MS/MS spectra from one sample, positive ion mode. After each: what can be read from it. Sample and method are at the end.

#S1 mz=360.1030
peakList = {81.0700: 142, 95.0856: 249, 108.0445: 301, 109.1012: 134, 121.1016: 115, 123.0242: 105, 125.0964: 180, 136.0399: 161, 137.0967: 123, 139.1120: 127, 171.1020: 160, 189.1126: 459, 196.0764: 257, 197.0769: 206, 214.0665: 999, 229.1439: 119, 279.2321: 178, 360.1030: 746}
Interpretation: Low-mass fragments fit 139.1120 C9H15O+, 137.0967 C9H13O+, 125.0964 C8H13O+, 121.1016 C9H13+, 109.1012 C8H13+, 108.0445 C6H6NO+, 95.0856 C7H11+, 81.0700 C6H9+. Formula candidates: C13H18N3O9+, score 0.09. RT 4.8 min.

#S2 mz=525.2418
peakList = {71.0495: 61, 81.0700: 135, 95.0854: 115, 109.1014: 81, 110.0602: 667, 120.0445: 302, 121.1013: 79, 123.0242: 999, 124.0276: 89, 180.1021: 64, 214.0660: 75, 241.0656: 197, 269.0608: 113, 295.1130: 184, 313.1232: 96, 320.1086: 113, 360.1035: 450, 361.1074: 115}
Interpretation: Low-mass fragments fit 121.1013 C9H13+, 110.0602 C6H8NO+, 109.1014 C8H13+, 95.0854 C7H11+, 81.0700 C6H9+, 71.0495 C4H7O+. RT 5.2 min.

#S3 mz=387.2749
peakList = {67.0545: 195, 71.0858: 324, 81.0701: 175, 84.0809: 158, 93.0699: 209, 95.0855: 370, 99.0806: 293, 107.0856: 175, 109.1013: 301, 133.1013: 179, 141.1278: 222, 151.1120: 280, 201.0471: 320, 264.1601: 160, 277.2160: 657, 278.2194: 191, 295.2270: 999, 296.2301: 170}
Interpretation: Low-mass fragments fit 151.1120 C10H15O+, 141.1278 C9H17O+, 133.1013 C10H13+, 109.1013 C8H13+, 107.0856 C8H11+, 99.0806 C6H11O+, 95.0855 C7H11+, 93.0699 C7H9+, 84.0809 C5H10N+, 81.0701 C6H9+, 71.0858 C5H11+, 67.0545 C5H7+. RT 4.0 min.

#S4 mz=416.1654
peakList = {105.0335: (131, "C7H5O+"), 123.0242: (999, "C7H4FO+"), 131.0858: (180, "C10H11+"), 225.0711: 207, 237.0712: 159, 245.0809: 411, 249.1074: (133, "C18H14F+ (loss of C8H9NO3)"), 251.1229: (155, "C18H16F+ (loss of C8H7NO3)"), 253.0658: 528, 263.0713: (152, "C17H11O3+ (loss of C9H12FN)"), 277.1026: 193, 295.1132: 534, 296.1166: 130, 323.1080: 644, 341.1184: (166, "C23H17O3+ (loss of C3H6FN)"), 372.1762: (134, "C25H23FNO+ (loss of CO2)"), 374.1188: (230, "C23H17FNO3+ (loss of C3H6)"), 398.1557: (131, "C26H21FNO2+ (loss of H2O)")}
Interpretation: C26H23FNO3+; most likely C26H22FNO3 as [M+H]+. No structure assigned. RT 5.5 min.
Possible structures for C26H22FNO3 [M+H]+ (probability): CC(C)C(=O)C(C(=O)Nc1ccccc1)=C(C(=O)c1ccc(F)cc1)c1ccccc1: 0.23; other: 0.77

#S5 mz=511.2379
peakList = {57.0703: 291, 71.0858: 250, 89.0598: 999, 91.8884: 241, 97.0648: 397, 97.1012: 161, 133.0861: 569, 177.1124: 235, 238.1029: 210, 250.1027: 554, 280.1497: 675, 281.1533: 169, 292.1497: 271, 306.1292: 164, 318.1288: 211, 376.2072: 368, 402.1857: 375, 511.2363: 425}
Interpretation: Low-mass fragments fit 133.0861 C6H13O3+, 97.1012 C7H13+, 97.0648 C6H9O+, 89.0598 C4H9O2+, 71.0858 C5H11+, 57.0703 C4H9+. RT 5.6 min.

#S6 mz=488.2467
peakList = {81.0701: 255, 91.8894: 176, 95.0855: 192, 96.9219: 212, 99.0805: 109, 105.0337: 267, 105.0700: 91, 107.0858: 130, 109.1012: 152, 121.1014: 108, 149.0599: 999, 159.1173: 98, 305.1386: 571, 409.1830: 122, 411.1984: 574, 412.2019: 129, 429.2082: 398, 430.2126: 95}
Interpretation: Formula candidates: C27H38NO5S+, score 0.71. Assuming C27H38NO5S+: assigned ions: 429.2082 C25H33O4S+, 411.1984 C25H31O3S+, 409.1830 C25H29O3S+, 305.1386 C17H21O5+, 159.1173 C12H15+, 149.0599 C9H9O2+, 121.1014 C9H13+, 109.1012 C8H13+, 107.0858 C8H11+, 105.0700 C8H9+, 105.0337 C7H5O+, 99.0805 C6H11O+, 95.0855 C7H11+, 81.0701 C6H9+. RT 5.0 min.

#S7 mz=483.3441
peakList = {57.0703: (154, "C4H9+"), 64.9778: 164, 71.0858: (219, "C5H11+"), 85.1013: (161, "C6H13+"), 89.0598: 999, 90.9767: 116, 91.8874: 107, 95.0854: (82, "C7H11+"), 97.1014: (72, "C7H13+"), 111.1168: (76, "C8H15+"), 133.0861: 425, 134.0734: 81, 158.0970: 74, 177.1120: 96, 370.8270: 74, 385.2252: 74, 467.3594: 78, 483.3439: (775, "C29H48NaO4+ (precursor)")}
Interpretation: Tentative composition C29H48NaO4+. This ion alone may not settle the call. RT 5.4 min.

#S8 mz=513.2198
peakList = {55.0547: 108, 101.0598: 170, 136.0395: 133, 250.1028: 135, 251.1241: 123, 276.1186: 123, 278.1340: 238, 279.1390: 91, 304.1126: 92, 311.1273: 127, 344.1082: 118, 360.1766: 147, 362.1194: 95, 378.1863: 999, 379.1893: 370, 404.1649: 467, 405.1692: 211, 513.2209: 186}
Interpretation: Low-mass fragments fit 101.0598 C5H9O2+, 55.0547 C4H7+. RT 5.2 min.

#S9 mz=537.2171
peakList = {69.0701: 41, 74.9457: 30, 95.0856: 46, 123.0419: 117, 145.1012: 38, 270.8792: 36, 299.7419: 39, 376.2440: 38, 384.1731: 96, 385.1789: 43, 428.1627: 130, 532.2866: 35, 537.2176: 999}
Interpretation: Low-mass fragments fit 145.1012 C11H13+, 95.0856 C7H11+, 69.0701 C5H9+. RT 4.7 min.

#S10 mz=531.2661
peakList = {57.0704: (71, "C4H9+"), 81.0701: (149, "C6H9+"), 89.0598: 77, 99.0805: (167, "C6H11O+"), 107.0857: (104, "C8H11+"), 108.0445: (161, "C6H6NO+"), 123.0807: (70, "C8H11O+"), 238.1028: (103, "C16H13FN+"), 250.1027: (779, "C17H13FN+"), 251.1065: 130, 276.1181: (179, "C19H15FN+"), 292.1494: (464, "C20H19FN+"), 318.1657: (252, "C22H21FN+"), 319.1696: 71, 336.1764: 123, 378.2244: (73, "C25H29FNO+ (loss of C7H7NO3)"), 396.2335: 999, 397.2365: 288}
Interpretation: C32H36FN2O4+; most likely C32H35FN2O4 as [M+H]+. No structure assigned. RT 4.5 min.
Possible structures for C32H35FN2O4 [M+H]+ (probability): CC(O)CC(O)CCn1c(-c2ccc(F)cc2)c(-c2ccccc2)c(C(=O)Nc2ccc(O)cc2)c1C(C)C (in silico): 0.13; CC(O)CC(O)CCn1c(-c2ccc(F)cc2)c(-c2ccccc2)c(C(=O)Nc2ccccc2O)c1C(C)C (in silico): 0.07; other: 0.80

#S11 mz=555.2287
peakList = {59.0496: 39, 108.0444: (114, "C6H6NO+"), 249.0946: 48, 250.1028: (722, "C17H13FN+"), 276.0822: 166, 276.1185: (557, "C19H15FN+"), 292.1497: (513, "C20H19FN+"), 302.0970: 103, 318.1292: 96, 318.1652: (147, "C22H21FN+"), 344.1445: 66, 362.1555: 133, 380.1656: 419, 404.2021: 53, 422.2128: 999, 430.1829: (48, "C27H25FNO3+ (loss of C6H7NO2)"), 448.1922: 759, 555.2305: (92, "C33H32FN2O5+ (precursor)")}
Interpretation: C33H32FN2O5+; most likely C33H31FN2O5 as [M+H]+. No structure assigned. RT 4.4 min.

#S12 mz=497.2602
peakList = {57.0704: 36, 71.0858: (47, "C5H11+"), 87.0442: (48, "C4H7O2+"), 89.0598: 68, 90.9767: 75, 99.0805: (357, "C6H11O+"), 100.0839: 37, 133.0863: 47, 158.9642: 54, 226.9518: 48, 238.1030: (100, "C16H13FN+"), 241.2162: 46, 280.1497: (71, "C19H19FN+"), 336.1759: 216, 337.1795: 57, 378.2229: 999, 379.2262: 330, 404.2027: 132}
Interpretation: [M+H]+ of C32H33FN2O2; a weak lead is C=CCC(O)CCn1c(-c2ccc(F)cc2)c(-c2ccccc2)c(C(=O)Nc2ccccc2)c1C(C)C or something close to it. RT 5.9 min.
Possible structures for C32H33FN2O2 [M+H]+ (probability): C=CCC(O)CCn1c(-c2ccc(F)cc2)c(-c2ccccc2)c(C(=O)Nc2ccccc2)c1C(C)C: 0.06; CC(=O)CCCCn1c(-c2ccc(F)cc2)c(-c2ccccc2)c(C(=O)Nc2ccccc2)c1C(C)C (in silico): 0.04; other: 0.90

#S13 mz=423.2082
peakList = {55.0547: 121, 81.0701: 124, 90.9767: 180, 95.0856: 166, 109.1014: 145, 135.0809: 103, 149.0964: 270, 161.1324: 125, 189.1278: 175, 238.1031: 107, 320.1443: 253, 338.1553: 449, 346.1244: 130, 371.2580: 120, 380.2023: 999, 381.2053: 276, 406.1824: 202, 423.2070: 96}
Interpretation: Precursor loses NH3 to 406.1824, HNCO to 380.2023. Formula candidates: C16H31N4O9+, score 0.77; C28H27N2O2+, score 0.10. Assuming C16H31N4O9+: fragments: 406.1824 C16H28N3O9+, 380.2023 C15H30N3O8+, 346.1244 C13H20N3O8+, 338.1553 C12H24N3O8+, 320.1443 C12H22N3O7+, 238.1031 C7H16N3O6+, 189.1278 C13H17O+, 161.1324 C12H17+, 149.0964 C10H13O+, 135.0809 C9H11O+, 109.1014 C8H13+, 95.0856 C7H11+, 81.0701 C6H9+, 55.0547 C4H7+. RT 4.4 min.

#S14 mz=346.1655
peakList = {64.9778: 56, 80.9481: 32, 81.0701: 26, 90.9767: 89, 95.0860: 20, 99.0441: 29, 105.0336: (59, "C7H5O+"), 109.1013: 23, 119.0494: (282, "C8H7O+"), 149.0599: (739, "C9H9O2+ (loss of C10H15NO3)"), 150.0632: 64, 163.0754: (999, "C10H11O2+ (loss of C9H13NO3)"), 164.0788: 112, 289.1189: 29}
Interpretation: [M+NH4]+ of C19H20O5; a weak lead is 2-(2-benzoyloxyethoxy)ethyl 4-methylbenzoate, Cc1ccc(C(=O)OCCOCCOC(=O)c2ccccc2)cc1 or something close to it. RT 5.3 min.
Possible structures for C19H20O5 [M+NH4]+ (probability): 2-(2-benzoyloxyethoxy)ethyl 4-methylbenzoate, Cc1ccc(C(=O)OCCOCCOC(=O)c2ccccc2)cc1: 0.39; Cc1cccc(C(=O)OCCOCCOC(=O)c2ccccc2)c1 (in silico): 0.04; other: 0.57

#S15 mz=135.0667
peakList = {54.0343: (25, "C3H4N+ (loss of C3H3N3)"), 66.0341: (10, "C4H4N+ (loss of C2H3N3)"), 68.0498: (54, "C4H6N+ (loss of C2HN3)"), 81.0448: (17, "C4H5N2+ (loss of C2H2N2)"), 83.0605: 12, 91.0542: 40, 93.0448: (81, "C5H5N2+ (loss of CH2N2)"), 94.0527: (55, "C5H6N2+•"), 95.0604: (194, "C5H7N2+ (loss of CN2)"), 96.0556: 17, 96.0682: 99, 105.0700: 11, 107.0604: 21, 108.0557: (51, "C5H6N3+ (loss of HCN)"), 108.0683: 52, 109.0762: 136, 119.0604: 16, 135.0668: (999, "C6H7N4+ (precursor)")}
Interpretation: C6H7N4+; most likely C6H6N4 as [M+H]+. No structure assigned. RT 8.2 min.
